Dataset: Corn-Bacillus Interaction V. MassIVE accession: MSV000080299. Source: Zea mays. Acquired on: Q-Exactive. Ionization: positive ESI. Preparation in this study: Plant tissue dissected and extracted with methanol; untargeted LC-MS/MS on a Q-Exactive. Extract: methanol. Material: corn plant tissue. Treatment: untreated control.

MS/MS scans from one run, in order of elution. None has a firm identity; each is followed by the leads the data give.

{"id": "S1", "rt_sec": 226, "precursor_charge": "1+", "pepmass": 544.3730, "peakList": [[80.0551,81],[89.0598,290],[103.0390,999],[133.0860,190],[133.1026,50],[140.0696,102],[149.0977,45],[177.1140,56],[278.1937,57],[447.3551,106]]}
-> Small ions: 133.0860 C6H13O3+, 103.0390 C4H7O3+, 89.0598 C4H9O2+. Often a marker: 133.0860 (polyethylene glycol unit), 89.0598 (polyethylene glycol unit); isomers are possible.

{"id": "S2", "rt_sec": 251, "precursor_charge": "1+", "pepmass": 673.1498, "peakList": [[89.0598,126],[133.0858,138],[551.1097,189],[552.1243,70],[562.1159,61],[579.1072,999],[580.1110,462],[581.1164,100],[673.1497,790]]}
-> Formula candidates: C28H30N2NaO16+ 0.14. Small ions: 89.0598 C4H9O2+.

{"id": "S3", "rt_sec": 263, "precursor_charge": "1+", "pepmass": 295.1908, "peakList": [[81.0700,425,"C6H9+"],[95.0855,349,"C7H11+"],[109.1012,320,"C8H13+"],[121.1012,528,"C9H13+"],[135.1168,340,"C10H15+"],[137.0598,999,"C8H9O2+"],[232.9282,632],[250.9384,431],[277.1840,468],[277.2199,321]]}
-> C17H27O4+; most likely C17H26O4 as [M+H]+. No structure assigned.
Structure candidates for C17H26O4 [M+H]+, most likely first: Nordihydrocapsiate, COc1cc(COC(=O)CCCCCC(C)C)ccc1O (0.17); other (0.83)
